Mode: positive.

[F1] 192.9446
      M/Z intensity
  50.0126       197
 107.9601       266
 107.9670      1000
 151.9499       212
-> Reads as inorganic or metal-containing ion. Elutes at 28.4 min. Energy setting: 30.

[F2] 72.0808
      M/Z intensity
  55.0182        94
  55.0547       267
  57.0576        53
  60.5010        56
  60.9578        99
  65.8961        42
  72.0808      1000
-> Composition C4H10N+; not identified further. Elutes at 27.6 min. Energy setting: 30.

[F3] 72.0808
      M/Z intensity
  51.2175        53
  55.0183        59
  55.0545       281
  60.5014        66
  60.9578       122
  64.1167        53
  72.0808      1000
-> Composition C4H10N+; not identified further. Elutes at 27.7 min. Energy setting: 30.

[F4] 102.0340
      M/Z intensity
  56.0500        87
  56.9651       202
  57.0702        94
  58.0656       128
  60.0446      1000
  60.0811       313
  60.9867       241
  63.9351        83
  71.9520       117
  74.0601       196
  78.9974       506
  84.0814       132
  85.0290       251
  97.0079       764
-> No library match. Formula: undetermined. The spectrum may be mixed. Elutes at 28.5 min. Energy setting: 30.

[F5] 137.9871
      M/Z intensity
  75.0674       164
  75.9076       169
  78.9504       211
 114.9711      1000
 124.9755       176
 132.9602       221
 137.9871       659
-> Reads as inorganic or metal-containing ion. Elutes at 28.2 min. Energy setting: 30.

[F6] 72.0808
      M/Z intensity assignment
  55.0181        66
  55.0546       354 C4H7+ loss of NH3
  55.8958        38
  57.0577        79
  60.5014        36
  60.9578        68
  72.0808      1000 precursor
-> Composition C4H10N+; not identified further. Elutes at 27.4 min. Energy setting: 30.

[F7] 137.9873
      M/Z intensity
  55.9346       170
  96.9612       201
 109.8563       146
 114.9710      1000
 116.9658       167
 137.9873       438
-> Reads as inorganic or metal-containing ion. Elutes at 27.7 min. Energy setting: 30.

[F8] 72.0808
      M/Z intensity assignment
  55.0182        70
  55.0547       257 C4H7+ loss of NH3
  57.0578       106
  60.5015        60
  60.9580        79
  69.5066        49
  72.0808      1000 precursor
-> C4H10N+; most likely C4H9N as [M+H]+. No structure assigned. Elutes at 27.5 min. Energy setting: 30.
Ranked candidates for C4H9N [M+H]+: Pyrrolidine, C1CCNC1, p=0.35 | butan-2-imine, CCC(C)=N, p=0.04 | something else, p=0.61

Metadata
Acquired on: Thermo Q Exactive Orbitrap
Preparation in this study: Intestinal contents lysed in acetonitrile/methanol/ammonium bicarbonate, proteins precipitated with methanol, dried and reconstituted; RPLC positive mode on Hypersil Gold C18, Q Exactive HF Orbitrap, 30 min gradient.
Run type: pooled QC
This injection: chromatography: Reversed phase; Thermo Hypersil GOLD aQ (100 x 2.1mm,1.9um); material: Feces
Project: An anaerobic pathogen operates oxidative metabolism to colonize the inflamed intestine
